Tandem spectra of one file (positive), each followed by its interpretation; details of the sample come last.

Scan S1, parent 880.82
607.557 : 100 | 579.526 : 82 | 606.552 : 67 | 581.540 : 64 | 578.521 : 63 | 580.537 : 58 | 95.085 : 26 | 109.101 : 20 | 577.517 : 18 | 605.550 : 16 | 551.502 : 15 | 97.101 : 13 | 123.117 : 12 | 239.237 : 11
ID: Fragments with one fitting formula: 123.117 C9H15+, 109.101 C8H13+, 97.101 C7H13+, 95.085 C7H11+. It comes off at 4368 s.

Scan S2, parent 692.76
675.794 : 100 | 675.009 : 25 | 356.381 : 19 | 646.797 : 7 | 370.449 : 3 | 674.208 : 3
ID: Likely inorganic or metal-containing ion. A better scan would help confirm this. It comes off at 4381 s.

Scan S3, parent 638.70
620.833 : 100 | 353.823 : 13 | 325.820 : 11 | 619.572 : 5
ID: Likely inorganic or metal-containing ion. It comes off at 4393 s.

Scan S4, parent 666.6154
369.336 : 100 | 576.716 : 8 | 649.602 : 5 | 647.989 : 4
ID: Not annotated. It comes off at 4395 s.

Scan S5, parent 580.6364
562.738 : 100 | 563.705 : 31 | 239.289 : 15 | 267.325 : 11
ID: Likely inorganic or metal-containing ion. A better scan would help confirm this. It comes off at 4401 s.

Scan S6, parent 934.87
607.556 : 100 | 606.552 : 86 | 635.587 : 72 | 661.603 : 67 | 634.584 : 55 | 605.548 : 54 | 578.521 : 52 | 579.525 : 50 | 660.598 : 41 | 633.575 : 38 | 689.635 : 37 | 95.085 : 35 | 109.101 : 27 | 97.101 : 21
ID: Fragments with one fitting formula: 109.101 C8H13+, 97.101 C7H13+, 95.085 C7H11+. It comes off at 4402 s.

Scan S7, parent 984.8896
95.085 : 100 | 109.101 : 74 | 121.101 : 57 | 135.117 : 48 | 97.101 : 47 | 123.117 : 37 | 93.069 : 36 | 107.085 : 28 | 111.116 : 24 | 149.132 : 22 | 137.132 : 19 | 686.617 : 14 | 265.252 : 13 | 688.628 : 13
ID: Fragments with one fitting formula: 149.132 C11H17+, 137.132 C10H17+, 135.117 C10H15+, 123.117 C9H15+, 121.101 C9H13+, 111.116 C8H15+, 109.101 C8H13+, 107.085 C8H11+, 97.101 C7H13+, 95.085 C7H11+, 93.069 C7H9+. It comes off at 4411 s.

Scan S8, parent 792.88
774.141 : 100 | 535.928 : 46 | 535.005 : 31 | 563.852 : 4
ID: Ion formula probably C54H112NO+. What was isolated is the M+2 isotope of that ion. It comes off at 4415 s.

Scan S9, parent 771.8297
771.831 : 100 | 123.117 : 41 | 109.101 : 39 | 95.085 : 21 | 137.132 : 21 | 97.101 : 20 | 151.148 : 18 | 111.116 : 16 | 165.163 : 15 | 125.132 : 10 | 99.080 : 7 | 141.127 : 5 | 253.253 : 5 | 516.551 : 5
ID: Fragments with one fitting formula: 165.163 C12H21+, 151.148 C11H19+, 141.127 C9H17O+, 137.132 C10H17+, 125.132 C9H17+, 123.117 C9H15+, 111.116 C8H15+, 109.101 C8H13+, 97.101 C7H13+, 95.085 C7H11+. It comes off at 4434 s.

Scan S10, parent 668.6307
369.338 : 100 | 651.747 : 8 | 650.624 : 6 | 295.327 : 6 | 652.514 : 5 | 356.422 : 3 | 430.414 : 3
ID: Not annotated. It comes off at 4436 s.

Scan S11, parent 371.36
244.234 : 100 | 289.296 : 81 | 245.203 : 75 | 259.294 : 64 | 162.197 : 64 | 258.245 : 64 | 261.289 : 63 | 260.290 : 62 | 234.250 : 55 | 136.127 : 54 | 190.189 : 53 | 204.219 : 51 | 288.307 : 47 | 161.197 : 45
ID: No confident match or formula. It comes off at 4439 s.

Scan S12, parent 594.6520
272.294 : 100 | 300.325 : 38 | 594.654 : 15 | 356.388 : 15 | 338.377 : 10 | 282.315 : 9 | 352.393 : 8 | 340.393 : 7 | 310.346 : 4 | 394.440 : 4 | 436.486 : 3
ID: Unknown. It comes off at 4446 s.

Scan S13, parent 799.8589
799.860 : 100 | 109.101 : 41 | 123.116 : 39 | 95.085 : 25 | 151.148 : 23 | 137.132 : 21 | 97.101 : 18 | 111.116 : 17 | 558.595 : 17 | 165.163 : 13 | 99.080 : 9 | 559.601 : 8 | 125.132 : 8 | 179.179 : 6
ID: Fragments with one fitting formula: 165.163 C12H21+, 151.148 C11H19+, 137.132 C10H17+, 125.132 C9H17+, 123.116 C9H15+, 111.116 C8H15+, 109.101 C8H13+, 97.101 C7H13+, 95.085 C7H11+. It comes off at 4465 s.

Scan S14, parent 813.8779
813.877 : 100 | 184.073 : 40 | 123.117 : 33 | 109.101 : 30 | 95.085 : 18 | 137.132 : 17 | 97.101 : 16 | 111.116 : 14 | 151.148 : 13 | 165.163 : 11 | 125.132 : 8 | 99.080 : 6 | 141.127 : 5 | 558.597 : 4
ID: Fragments with one fitting formula: 165.163 C12H21+, 151.148 C11H19+, 141.127 C9H17O+, 137.132 C10H17+, 125.132 C9H17+, 123.117 C9H15+, 111.116 C8H15+, 109.101 C8H13+, 97.101 C7H13+, 95.085 C7H11+. It comes off at 4472 s.

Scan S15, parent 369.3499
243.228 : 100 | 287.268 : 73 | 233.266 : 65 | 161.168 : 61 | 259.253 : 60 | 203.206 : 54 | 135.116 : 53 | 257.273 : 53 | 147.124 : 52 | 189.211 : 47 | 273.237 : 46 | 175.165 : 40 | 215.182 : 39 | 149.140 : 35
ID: Fragments with one fitting formula: 149.140 C5H17N4O+, 147.124 C5H15N4O+, 135.116 C10H15+. It comes off at 4486 s.

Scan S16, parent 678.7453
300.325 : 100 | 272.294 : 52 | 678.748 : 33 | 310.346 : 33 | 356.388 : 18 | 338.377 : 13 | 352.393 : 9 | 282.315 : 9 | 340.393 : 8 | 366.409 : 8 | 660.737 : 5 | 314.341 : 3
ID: Unassigned. It comes off at 4545 s.

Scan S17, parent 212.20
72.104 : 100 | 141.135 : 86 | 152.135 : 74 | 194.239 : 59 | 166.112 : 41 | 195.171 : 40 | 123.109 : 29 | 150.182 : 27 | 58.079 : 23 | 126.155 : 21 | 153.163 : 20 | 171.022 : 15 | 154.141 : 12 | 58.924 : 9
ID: Fragments with one fitting formula: 153.163 C11H21+. It comes off at 4579 s.

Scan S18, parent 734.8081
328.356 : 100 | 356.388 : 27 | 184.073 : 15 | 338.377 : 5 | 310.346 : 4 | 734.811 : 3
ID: Unassigned. It comes off at 4623 s.

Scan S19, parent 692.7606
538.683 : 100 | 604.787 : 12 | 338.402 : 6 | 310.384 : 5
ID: Likely inorganic or metal-containing ion. A better scan would help confirm this. It comes off at 4662 s.

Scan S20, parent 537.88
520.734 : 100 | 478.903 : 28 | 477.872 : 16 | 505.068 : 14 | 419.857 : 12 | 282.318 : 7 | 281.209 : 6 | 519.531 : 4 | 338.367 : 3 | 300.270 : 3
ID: Likely inorganic or metal-containing ion. A better scan would help confirm this. It comes off at 4664 s.

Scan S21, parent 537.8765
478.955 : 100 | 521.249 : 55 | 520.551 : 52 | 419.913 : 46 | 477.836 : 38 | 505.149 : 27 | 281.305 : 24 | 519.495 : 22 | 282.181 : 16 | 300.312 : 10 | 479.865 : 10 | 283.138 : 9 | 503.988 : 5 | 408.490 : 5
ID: Likely inorganic or metal-containing ion. A better scan would help confirm this. It comes off at 4725 s.

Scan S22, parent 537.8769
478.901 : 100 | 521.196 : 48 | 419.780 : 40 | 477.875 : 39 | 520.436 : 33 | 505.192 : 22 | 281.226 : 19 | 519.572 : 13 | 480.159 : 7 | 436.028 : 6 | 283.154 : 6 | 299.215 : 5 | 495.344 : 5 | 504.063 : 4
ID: Likely inorganic or metal-containing ion. A better scan would help confirm this. It comes off at 4790 s.

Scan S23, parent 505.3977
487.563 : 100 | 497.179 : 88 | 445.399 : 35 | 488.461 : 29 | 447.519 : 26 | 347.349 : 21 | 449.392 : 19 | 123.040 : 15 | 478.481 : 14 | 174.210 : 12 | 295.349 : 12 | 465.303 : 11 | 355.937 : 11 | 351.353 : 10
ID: Not annotated. It comes off at 4796 s.

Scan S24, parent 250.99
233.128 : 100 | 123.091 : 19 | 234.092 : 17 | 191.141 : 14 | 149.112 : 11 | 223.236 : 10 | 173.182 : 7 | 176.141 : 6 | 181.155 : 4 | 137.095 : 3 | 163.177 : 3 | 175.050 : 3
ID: Likely inorganic or metal-containing ion. A better scan would help confirm this. It comes off at 4835 s.

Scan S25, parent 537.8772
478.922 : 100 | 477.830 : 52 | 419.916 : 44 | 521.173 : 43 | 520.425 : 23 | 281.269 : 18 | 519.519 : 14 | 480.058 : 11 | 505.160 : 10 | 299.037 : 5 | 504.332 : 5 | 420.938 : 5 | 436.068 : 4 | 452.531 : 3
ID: Likely inorganic or metal-containing ion. A better scan would help confirm this. It comes off at 4856 s.

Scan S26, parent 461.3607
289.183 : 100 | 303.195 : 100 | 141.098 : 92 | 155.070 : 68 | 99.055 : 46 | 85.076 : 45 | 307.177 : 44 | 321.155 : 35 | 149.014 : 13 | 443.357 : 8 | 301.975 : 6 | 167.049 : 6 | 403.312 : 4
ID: Fragments with one fitting formula: 155.070 C8H11O3+, 99.055 C4H7N2O+, 85.076 C4H9N2+. It comes off at 4863 s.

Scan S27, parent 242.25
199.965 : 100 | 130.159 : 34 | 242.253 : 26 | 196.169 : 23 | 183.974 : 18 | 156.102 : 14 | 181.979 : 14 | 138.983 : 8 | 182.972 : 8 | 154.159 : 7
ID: Fragments with one fitting formula: 154.159 C10H20N+. It comes off at 4882 s.

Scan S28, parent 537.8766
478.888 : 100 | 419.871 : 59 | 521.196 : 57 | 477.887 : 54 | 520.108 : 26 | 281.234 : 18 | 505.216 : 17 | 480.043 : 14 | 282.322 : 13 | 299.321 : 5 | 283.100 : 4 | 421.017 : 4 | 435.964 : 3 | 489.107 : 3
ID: Likely inorganic or metal-containing ion. A better scan would help confirm this. It comes off at 4921 s.

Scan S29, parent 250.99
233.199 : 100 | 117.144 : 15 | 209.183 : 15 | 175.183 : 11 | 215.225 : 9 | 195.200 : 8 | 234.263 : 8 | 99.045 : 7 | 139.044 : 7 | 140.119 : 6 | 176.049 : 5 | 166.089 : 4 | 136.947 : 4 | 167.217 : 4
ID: Likely inorganic or metal-containing ion. A better scan would help confirm this. It comes off at 4924 s.

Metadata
Sample origin: Homo sapiens
Acquired on: LTQ Orbitrap Velos
Study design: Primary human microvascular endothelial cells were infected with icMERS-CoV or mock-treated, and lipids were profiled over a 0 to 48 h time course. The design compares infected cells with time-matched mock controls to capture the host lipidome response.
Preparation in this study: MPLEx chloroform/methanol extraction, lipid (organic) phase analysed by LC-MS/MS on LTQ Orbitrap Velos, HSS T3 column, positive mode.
Sample: extract: MPLEx chloroform phase (lipids); material: primary human microvascular endothelial cells; time: 24 h; method: lipidomics, positive mode, HSS T3 column, LTQ Orbitrap Velos; treatment: mock infection
Study: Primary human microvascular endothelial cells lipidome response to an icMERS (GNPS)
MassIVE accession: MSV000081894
